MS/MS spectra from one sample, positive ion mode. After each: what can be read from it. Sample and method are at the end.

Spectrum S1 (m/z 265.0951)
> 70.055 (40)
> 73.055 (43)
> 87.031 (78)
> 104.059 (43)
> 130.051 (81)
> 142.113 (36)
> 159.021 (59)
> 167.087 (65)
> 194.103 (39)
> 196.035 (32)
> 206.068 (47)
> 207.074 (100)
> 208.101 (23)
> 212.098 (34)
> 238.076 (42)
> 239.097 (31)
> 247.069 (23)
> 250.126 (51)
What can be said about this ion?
Ion formula probably C16H13N2O2+. A better scan would help confirm this. RT = 84 s

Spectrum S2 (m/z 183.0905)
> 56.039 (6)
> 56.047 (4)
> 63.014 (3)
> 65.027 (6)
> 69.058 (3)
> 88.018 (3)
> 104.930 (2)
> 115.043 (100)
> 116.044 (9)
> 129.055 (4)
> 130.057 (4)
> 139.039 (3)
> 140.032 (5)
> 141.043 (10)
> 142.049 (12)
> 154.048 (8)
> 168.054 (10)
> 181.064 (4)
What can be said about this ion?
Ion C12H11N2+, likely [M+H]+ of C12H10N2; structure open. A better scan would help confirm this. Estimated probability 0.89. RT = 69 s.
Candidates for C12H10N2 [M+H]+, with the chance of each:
Harman, Cc1nccc2c1[nH]c1ccccc12, p=35%
Marinoquinoline A, Cc1nc2ccccc2c2cc[nH]c12, p=8%
Cc1[nH]ccc2c3ccccc3nc1-2 (in silico), p=5%
not listed, p=52%

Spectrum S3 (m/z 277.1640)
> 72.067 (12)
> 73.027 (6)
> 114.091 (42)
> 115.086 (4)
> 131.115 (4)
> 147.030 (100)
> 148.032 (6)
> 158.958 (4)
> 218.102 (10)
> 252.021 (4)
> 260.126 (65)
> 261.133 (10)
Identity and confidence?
Tentatively Coumaroyl agmatine, NC(N)=NCCCCNC(=O)C=Cc1ccc(O)cc1 (C14H20N4O2, [M+H]+). A better scan would help confirm this. Estimated probability 0.51. RT = 58 s.
Candidates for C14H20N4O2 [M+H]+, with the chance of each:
Coumaroyl agmatine, NC(N)=NCCCCNC(=O)C=Cc1ccc(O)cc1, p=51%
not listed, p=49%
Peak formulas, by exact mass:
261.133 = C13H17N4O2+ loss of CH4
114.091 = C6H12NO+
73.027 = C3H5O2+

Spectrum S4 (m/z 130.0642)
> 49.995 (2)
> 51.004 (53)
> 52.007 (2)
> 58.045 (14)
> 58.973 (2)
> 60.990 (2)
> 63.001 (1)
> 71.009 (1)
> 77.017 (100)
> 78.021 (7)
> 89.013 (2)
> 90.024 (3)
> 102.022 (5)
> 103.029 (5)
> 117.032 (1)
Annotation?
Composition C9H8N+; not identified further. A better scan would help confirm this. Some main peaks are unassigned, so the spectrum may be mixed. RT = 79 s

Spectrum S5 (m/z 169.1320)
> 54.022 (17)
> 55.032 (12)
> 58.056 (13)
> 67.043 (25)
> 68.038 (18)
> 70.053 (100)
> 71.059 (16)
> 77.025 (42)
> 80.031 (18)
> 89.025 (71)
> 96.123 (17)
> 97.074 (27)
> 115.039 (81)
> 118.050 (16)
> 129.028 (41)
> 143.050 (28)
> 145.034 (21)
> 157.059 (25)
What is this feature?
Ion formula probably C9H17N2O+. A better scan would help confirm this. RT = 61 s

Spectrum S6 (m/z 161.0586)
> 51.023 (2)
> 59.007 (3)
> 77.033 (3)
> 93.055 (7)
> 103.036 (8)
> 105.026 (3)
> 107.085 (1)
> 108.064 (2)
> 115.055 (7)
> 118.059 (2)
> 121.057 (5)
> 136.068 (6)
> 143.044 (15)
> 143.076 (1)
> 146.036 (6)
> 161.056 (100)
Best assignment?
Low-mass fragments fit 51.023 C4H3+. No formula scored well. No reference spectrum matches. RT = 96 s

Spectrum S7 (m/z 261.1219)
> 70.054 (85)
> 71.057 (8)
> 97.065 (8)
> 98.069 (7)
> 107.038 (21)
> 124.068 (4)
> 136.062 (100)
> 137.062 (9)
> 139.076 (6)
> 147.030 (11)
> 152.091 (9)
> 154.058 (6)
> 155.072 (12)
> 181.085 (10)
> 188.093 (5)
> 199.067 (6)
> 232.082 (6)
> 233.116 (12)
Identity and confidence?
[M+H]+ of C14H16N2O3; a weak lead is cyclo(tyrosyl-prolyl), O=C1NC(Cc2ccc(O)cc2)C(=O)N2CCCC12 or something close to it. A better scan would help confirm this. Estimated probability 0.53. RT = 59 s.
Candidates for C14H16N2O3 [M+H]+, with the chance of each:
cyclo(tyrosyl-prolyl), O=C1NC(Cc2ccc(O)cc2)C(=O)N2CCCC12, p=53%
not listed, p=47%
Peak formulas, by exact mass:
181.085 = C10H13O3+ loss of C4H4N2
139.076 = C8H11O2+
97.065 = C6H9O+

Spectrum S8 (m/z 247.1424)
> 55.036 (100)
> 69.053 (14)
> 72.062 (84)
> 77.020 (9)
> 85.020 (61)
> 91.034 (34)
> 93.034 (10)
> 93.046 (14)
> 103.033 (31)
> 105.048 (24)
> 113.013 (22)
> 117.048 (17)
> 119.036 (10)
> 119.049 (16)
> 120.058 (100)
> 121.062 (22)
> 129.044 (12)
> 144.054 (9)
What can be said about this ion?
Ion formula probably C14H19N2O2+. A better scan would help confirm this. Some main peaks are unassigned, so the spectrum may be mixed. RT = 82 s

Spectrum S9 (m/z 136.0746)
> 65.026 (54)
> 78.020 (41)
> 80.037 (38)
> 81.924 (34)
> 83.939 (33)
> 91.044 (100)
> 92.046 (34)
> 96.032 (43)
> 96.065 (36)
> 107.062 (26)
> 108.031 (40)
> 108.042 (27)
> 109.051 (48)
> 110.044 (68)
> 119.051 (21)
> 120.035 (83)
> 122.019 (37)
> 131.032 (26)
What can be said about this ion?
Ion formula probably C8H10NO+. A better scan would help confirm this. RT = 60 s

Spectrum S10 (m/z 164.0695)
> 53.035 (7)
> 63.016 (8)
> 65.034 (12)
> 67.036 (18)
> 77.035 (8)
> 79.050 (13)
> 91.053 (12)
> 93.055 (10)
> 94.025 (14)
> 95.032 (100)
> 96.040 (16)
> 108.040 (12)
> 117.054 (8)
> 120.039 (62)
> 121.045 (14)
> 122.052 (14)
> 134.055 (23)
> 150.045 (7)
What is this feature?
Composition C9H10NO2+; not identified further. A better scan would help confirm this. Some main peaks are unassigned, so the spectrum may be mixed. RT = 67 s

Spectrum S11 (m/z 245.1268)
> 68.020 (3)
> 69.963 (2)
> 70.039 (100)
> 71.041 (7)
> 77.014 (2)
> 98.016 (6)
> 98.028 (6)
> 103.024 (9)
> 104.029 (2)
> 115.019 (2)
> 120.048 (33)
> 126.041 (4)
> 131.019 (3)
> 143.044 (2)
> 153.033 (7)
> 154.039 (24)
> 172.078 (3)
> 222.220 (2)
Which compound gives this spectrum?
Ion formula probably C14H17N2O2+. A better scan would help confirm this. Some main peaks are unassigned, so the spectrum may be mixed. RT = 77 s

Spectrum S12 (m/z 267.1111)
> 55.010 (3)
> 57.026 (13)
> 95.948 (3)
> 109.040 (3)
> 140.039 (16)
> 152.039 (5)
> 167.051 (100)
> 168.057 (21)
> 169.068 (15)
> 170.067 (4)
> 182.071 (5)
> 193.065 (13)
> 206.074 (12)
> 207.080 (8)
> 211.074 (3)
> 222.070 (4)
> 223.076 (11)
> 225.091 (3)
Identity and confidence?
Ion formula probably C16H15N2O2+. A better scan would help confirm this. Some main peaks are unassigned, so the spectrum may be mixed. RT = 72 s

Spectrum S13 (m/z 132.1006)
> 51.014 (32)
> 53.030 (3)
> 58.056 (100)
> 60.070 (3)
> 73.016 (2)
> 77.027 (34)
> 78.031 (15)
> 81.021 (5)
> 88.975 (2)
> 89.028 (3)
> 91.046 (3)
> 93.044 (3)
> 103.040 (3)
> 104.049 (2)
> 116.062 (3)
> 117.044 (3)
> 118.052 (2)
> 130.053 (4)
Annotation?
Ion formula probably C6H14NO2+. A better scan would help confirm this. Some main peaks are unassigned, so the spectrum may be mixed. RT = 84 s

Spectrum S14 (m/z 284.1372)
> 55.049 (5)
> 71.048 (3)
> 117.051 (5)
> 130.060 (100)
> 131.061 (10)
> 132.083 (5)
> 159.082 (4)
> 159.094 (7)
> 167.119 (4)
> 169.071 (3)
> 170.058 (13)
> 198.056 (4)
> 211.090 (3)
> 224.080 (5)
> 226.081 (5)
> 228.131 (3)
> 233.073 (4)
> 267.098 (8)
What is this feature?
[M+H]+ of C16H17N3O2; a weak lead is cyclo(L-Trp-L-Pro), O=C1NC(Cc2c[nH]c3ccccc23)C(=O)N2CCCC12 or something close to it. Estimated probability 0.58. RT = 80 s.
Candidates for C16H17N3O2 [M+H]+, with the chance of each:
cyclo(L-Trp-L-Pro), O=C1NC(Cc2c[nH]c3ccccc23)C(=O)N2CCCC12, p=58%
not listed, p=42%
Peak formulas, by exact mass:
224.080 = C13H10N3O+ loss of C3H8O
130.060 = C4H8N3O2+

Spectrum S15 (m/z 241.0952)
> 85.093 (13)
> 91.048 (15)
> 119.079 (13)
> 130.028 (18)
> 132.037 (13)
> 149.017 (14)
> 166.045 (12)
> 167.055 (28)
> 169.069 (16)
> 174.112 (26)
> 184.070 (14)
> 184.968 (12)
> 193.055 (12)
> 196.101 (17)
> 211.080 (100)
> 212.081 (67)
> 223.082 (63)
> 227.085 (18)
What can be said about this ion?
Ion formula probably C14H13N2O2+. A better scan would help confirm this. Some main peaks are unassigned, so the spectrum may be mixed. RT = 99 s

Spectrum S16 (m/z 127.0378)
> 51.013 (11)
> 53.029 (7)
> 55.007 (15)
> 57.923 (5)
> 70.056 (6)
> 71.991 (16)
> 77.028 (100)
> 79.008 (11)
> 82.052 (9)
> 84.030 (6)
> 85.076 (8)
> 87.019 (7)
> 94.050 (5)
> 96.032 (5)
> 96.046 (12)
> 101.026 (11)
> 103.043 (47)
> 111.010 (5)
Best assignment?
Composition C6H7O3+; not identified further. A better scan would help confirm this. Some main peaks are unassigned, so the spectrum may be mixed. RT = 56 s

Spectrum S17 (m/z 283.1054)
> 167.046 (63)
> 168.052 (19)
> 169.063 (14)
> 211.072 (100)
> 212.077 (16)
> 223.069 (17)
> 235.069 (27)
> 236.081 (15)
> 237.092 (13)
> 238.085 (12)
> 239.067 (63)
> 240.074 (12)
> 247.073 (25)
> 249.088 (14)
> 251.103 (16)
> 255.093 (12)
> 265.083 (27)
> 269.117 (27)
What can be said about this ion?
Ion formula probably C16H15N2O3+. A better scan would help confirm this. Some main peaks are unassigned, so the spectrum may be mixed. RT = 61 s

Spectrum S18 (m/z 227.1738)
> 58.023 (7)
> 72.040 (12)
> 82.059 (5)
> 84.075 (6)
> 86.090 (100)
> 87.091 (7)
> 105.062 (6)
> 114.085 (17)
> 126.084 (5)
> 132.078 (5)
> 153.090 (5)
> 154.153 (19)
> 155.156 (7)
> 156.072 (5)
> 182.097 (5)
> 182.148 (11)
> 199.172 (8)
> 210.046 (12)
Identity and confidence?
Ion formula probably C12H23N2O2+. A better scan would help confirm this. Some main peaks are unassigned, so the spectrum may be mixed. RT = 88 s

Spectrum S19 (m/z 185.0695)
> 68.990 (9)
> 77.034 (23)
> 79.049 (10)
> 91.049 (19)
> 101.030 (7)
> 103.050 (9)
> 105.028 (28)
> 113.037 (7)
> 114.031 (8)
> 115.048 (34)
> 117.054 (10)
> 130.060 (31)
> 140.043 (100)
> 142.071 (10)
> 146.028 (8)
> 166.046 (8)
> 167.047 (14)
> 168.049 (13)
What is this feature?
Ion formula probably C11H9N2O+. A better scan would help confirm this. Some main peaks are unassigned, so the spectrum may be mixed. RT = 94 s

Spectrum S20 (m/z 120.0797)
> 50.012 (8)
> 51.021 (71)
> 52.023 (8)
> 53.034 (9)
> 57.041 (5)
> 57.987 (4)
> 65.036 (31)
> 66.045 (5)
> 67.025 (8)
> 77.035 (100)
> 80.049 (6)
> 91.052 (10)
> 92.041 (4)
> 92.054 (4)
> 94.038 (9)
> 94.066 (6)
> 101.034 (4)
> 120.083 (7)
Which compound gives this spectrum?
Composition C8H10N+; not identified further. A better scan would help confirm this. Some main peaks are unassigned, so the spectrum may be mixed. RT = 93 s

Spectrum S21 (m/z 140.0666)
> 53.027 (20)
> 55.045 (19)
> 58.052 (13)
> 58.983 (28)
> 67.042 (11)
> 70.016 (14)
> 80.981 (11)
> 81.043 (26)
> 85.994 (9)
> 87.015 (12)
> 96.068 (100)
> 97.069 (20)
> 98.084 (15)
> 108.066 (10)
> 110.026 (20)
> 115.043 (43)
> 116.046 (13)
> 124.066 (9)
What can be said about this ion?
Ion formula probably C5H11NNaO2+. A better scan would help confirm this. Some main peaks are unassigned, so the spectrum may be mixed. RT = 56 s

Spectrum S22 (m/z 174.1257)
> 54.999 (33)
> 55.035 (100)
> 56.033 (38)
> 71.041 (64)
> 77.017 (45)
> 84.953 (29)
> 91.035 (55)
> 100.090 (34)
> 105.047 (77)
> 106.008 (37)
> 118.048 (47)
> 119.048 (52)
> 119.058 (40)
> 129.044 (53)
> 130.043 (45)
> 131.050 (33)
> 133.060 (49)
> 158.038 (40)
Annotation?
Ion formula probably C12H16N+. A better scan would help confirm this. Some main peaks are unassigned, so the spectrum may be mixed. RT = 82 s

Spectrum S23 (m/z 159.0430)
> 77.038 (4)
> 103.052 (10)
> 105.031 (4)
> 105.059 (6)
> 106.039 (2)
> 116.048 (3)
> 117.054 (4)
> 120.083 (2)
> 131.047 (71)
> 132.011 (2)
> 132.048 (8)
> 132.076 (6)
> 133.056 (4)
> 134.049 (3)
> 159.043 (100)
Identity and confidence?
Composition C10H7O2+; not identified further. A better scan would help confirm this. Estimated probability 0.98. RT = 85 s.
Candidates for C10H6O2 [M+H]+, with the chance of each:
1,4-Naphthoquinone, O=C1C=CC(=O)c2ccccc21, p=30%
1,2-Naphthoquinone, O=C1C=Cc2ccccc2C1=O, p=19%
3-methylideneindene-1,2-dione, C=C1C(=O)C(=O)c2ccccc21, p=3%
not listed, p=48%
Peak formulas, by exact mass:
159.043 = C10H7O2+ (precursor)
131.047 = C9H7O+ loss of CO
77.038 = C6H5+ loss of C4H2O2

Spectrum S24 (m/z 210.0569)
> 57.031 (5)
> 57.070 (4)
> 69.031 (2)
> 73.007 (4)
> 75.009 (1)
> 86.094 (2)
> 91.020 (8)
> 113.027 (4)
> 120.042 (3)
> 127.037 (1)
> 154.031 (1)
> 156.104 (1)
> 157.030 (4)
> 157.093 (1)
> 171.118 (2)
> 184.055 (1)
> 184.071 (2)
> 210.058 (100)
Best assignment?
Ion formula probably C10H12NO2S+. Estimated probability 0.76. RT = 97 s.
Peak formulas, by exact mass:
210.058 = C10H12NO2S+ (precursor)
157.030 = C7H9O2S+ loss of C3H3N
154.031 = C7H8NOS+ loss of C3H4O
120.042 = C7H6NO+ loss of C3H6OS
91.020 = C3H7OS+
57.070 = C4H9+

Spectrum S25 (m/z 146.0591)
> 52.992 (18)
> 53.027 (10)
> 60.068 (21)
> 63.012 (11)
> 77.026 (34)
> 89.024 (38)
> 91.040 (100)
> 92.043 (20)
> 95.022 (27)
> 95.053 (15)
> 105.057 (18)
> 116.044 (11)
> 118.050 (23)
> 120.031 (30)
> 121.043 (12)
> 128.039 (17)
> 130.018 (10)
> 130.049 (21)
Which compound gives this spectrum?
Ion formula probably C9H8NO+. RT = 66 s

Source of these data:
Source: Antarctic bacteria
Acquired on: Agilent QTOF
Treatment: untreated control
Medium: IMA
Project: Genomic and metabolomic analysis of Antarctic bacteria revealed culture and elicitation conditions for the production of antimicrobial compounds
Tags: Metabolome, Antarctic, Bacteria
